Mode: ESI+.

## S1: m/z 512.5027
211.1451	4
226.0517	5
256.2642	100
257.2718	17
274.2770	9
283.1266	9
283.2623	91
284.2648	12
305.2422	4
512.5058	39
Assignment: Ion formula C32H66NO3+; adduct and structure open. This scan alone may not settle the call. RT = 553 s.
Structure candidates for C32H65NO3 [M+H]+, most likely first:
  2-[dodecyl(2-hydroxyethyl)amino]ethyl hexadecanoate, CCCCCCCCCCCCCCCC(=O)OCCN(CCO)CCCCCCCCCCCC 0.10
  none of these 0.90
Peak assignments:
  m/z 512.5058 precursor
  m/z 283.2623 C18H35O2+
  m/z 256.2642 C16H34NO+

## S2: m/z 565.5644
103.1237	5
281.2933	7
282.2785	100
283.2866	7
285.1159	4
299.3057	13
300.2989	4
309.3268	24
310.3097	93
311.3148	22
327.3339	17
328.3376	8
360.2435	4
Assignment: Likely N-[2-(hexadecanoylamino)ethyl]octadecanamide, CCCCCCCCCCCCCCCCCC(=O)NCCNC(=O)CCCCCCCCCCCCCCC or a close isomer (C36H72N2O2, [M+H]+). RT = 560 s.
Structure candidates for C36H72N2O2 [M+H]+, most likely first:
  N-[2-(hexadecanoylamino)ethyl]octadecanamide, CCCCCCCCCCCCCCCCCC(=O)NCCNC(=O)CCCCCCCCCCCCCCC 0.73
  none of these 0.27
Peak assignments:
  m/z 310.3097 C20H40NO+
  m/z 309.3268 C20H41N2+
  m/z 299.3057 C18H39N2O+
  m/z 282.2785 C18H36NO+
  m/z 103.1237 C5H15N2+

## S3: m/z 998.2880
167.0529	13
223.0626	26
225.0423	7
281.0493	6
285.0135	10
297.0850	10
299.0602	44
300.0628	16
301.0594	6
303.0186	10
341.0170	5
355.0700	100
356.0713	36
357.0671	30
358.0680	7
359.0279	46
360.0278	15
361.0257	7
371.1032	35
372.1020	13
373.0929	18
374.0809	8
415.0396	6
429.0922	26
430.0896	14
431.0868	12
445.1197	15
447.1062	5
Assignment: Likely siloxane background ion. RT = 572 s

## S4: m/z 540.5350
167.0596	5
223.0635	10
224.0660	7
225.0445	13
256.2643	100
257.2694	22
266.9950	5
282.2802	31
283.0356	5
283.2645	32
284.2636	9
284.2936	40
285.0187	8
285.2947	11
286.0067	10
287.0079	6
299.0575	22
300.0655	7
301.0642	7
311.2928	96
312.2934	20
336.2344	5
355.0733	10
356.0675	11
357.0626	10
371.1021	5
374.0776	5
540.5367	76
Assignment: Ion formula probably C34H70NO3+. This scan alone may not settle the call. RT = 580 s.
Peak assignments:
  m/z 540.5367 precursor
  m/z 311.2928 C20H39O2+
  m/z 284.2936 C18H38NO+
  m/z 283.2645 C18H35O2+
  m/z 282.2802 C18H36NO+
  m/z 256.2643 C16H34NO+

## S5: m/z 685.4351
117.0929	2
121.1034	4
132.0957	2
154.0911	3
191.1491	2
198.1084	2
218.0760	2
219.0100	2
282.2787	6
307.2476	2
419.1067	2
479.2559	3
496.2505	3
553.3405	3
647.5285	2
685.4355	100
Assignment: Ion formula C42H63NaO4P+; adduct and structure open. This ion alone may not settle the call. RT = 589 s

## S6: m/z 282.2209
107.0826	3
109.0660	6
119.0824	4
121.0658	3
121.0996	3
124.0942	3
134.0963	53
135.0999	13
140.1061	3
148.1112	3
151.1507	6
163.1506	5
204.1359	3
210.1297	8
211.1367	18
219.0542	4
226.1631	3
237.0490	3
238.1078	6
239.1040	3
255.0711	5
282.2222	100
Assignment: Ion C20H28N+, likely [M+H]+ of C20H27N; structure open. RT = 592 s

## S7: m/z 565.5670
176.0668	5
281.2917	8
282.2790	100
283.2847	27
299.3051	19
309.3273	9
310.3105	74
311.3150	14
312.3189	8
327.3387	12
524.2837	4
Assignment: Likely N-[2-(hexadecanoylamino)ethyl]octadecanamide, CCCCCCCCCCCCCCCCCC(=O)NCCNC(=O)CCCCCCCCCCCCCCC or a close isomer (C36H72N2O2, [M+H]+). This scan alone may not settle the call. RT = 594 s.
Structure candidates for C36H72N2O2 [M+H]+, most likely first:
  N-[2-(hexadecanoylamino)ethyl]octadecanamide, CCCCCCCCCCCCCCCCCC(=O)NCCNC(=O)CCCCCCCCCCCCCCC 0.72
  none of these 0.28
Peak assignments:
  m/z 310.3105 C20H40NO+
  m/z 309.3273 C20H41N2+
  m/z 299.3051 C18H39N2O+
  m/z 282.2790 C18H36NO+

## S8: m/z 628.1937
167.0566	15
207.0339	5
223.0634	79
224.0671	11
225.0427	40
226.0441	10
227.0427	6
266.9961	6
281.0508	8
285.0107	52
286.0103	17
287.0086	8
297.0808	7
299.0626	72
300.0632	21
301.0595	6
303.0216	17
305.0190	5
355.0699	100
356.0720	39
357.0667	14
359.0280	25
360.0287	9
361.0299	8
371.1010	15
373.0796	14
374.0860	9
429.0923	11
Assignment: Likely siloxane background ion. RT = 607 s

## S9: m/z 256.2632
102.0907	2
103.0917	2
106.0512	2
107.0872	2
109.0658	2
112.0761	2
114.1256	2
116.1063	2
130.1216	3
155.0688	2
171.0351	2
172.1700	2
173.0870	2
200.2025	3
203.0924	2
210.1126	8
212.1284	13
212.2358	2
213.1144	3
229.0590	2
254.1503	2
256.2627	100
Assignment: Ion formula probably C16H34NO+. RT = 609 s

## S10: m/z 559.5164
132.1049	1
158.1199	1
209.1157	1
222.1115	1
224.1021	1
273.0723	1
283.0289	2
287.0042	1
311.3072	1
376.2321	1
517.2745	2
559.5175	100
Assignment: Ion formula C34H68N2NaO2+; adduct and structure open. This ion alone may not settle the call. RT = 625 s

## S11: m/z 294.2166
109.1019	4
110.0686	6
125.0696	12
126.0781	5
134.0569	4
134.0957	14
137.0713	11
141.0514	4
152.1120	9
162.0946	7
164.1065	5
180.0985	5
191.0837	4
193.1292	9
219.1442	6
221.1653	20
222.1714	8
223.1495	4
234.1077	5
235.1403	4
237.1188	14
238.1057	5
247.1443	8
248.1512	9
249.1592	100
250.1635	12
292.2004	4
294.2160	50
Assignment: Ion formula probably C16H28N3O2+. RT = 627 s.
Peak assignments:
  m/z 294.2160 precursor
  m/z 249.1592 C14H21N2O2+
  m/z 221.1653 C13H21N2O+
  m/z 164.1065 C10H14NO+
  m/z 137.0713 C7H9N2O+
  m/z 134.0957 C9H12N+
  m/z 109.1019 C8H13+

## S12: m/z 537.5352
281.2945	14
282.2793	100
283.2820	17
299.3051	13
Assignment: Tentatively N-[2-(hexadecanoylamino)ethyl]hexadecanamide, CCCCCCCCCCCCCCCC(=O)NCCNC(=O)CCCCCCCCCCCCCCC or a related isomer (C34H68N2O2, [M+H]+). RT = 628 s.
Structure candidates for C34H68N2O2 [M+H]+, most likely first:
  N-[2-(hexadecanoylamino)ethyl]hexadecanamide, CCCCCCCCCCCCCCCC(=O)NCCNC(=O)CCCCCCCCCCCCCCC 0.68
  none of these 0.32
Peak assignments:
  m/z 299.3051 C18H39N2O+
  m/z 282.2793 C18H36NO+
  m/z 281.2945 C18H37N2+

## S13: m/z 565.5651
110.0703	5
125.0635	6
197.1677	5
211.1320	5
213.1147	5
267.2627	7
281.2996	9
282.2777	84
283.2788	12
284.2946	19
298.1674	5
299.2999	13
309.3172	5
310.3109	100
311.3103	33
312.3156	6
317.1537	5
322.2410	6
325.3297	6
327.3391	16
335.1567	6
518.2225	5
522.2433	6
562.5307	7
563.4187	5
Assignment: Likely N-[2-(hexadecanoylamino)ethyl]octadecanamide, CCCCCCCCCCCCCCCCCC(=O)NCCNC(=O)CCCCCCCCCCCCCCC or a close isomer (C36H72N2O2, [M+H]+). Likely class: Fatty Acyls. This scan alone may not settle the call. RT = 631 s.
Structure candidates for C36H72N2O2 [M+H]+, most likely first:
  N-[2-(hexadecanoylamino)ethyl]octadecanamide, CCCCCCCCCCCCCCCCCC(=O)NCCNC(=O)CCCCCCCCCCCCCCC 0.74
  none of these 0.26
Peak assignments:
  m/z 310.3109 C20H40NO+
  m/z 284.2946 C18H38NO+
  m/z 282.2777 C18H36NO+

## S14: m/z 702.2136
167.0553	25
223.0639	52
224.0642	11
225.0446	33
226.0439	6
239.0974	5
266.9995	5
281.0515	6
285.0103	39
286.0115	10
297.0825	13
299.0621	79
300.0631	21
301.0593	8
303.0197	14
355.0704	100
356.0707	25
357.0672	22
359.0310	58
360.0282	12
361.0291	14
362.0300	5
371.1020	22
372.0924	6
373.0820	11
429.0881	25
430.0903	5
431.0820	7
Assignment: Likely siloxane background ion. RT = 637 s

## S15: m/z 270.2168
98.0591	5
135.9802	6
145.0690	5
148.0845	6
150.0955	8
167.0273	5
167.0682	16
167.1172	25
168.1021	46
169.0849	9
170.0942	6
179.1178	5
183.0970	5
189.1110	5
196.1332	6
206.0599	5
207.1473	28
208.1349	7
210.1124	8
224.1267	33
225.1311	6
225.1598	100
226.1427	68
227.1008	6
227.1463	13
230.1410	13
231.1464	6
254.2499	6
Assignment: Ion formula probably C14H28N3O2+. This scan alone may not settle the call. RT = 637 s

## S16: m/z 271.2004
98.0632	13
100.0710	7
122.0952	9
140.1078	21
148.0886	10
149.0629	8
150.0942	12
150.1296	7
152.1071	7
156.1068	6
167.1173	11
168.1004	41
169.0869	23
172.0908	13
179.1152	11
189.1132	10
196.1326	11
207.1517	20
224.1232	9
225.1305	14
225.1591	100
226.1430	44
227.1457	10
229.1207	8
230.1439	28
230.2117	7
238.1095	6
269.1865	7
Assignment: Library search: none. No confident formula. Mass differences fit C2H7N to 226.1430, C2H6O to 225.1591. Fragments with one fitting formula: 152.1071 C9H14NO+. RT = 639 s

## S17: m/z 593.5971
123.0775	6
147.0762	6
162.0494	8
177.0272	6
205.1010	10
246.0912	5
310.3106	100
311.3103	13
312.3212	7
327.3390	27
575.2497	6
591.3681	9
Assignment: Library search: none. Formula candidates: C38H77N2O2+ (37% of fragment height). Fragments with one fitting formula: 147.0762 C5H11N2O3+. RT = 647 s

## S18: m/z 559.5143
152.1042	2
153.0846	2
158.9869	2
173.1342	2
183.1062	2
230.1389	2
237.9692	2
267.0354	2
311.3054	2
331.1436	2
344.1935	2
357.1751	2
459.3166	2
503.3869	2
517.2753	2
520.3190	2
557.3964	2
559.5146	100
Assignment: Ion formula C34H68N2NaO2+; adduct and structure open. This ion alone may not settle the call. RT = 654 s

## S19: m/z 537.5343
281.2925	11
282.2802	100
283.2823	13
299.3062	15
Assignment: Tentatively N-[2-(hexadecanoylamino)ethyl]hexadecanamide, CCCCCCCCCCCCCCCC(=O)NCCNC(=O)CCCCCCCCCCCCCCC or a related isomer (C34H68N2O2, [M+H]+). RT = 658 s.
Structure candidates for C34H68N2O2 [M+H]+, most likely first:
  N-[2-(hexadecanoylamino)ethyl]hexadecanamide, CCCCCCCCCCCCCCCC(=O)NCCNC(=O)CCCCCCCCCCCCCCC 0.68
  none of these 0.32
Peak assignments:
  m/z 299.3062 C18H39N2O+
  m/z 282.2802 C18H36NO+

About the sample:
MS platform: maXis
Sample metadata: run type: standard; material: sulfonamide standard mix; method: C18 reversed phase, maXis Q-TOF, ESI positive
Data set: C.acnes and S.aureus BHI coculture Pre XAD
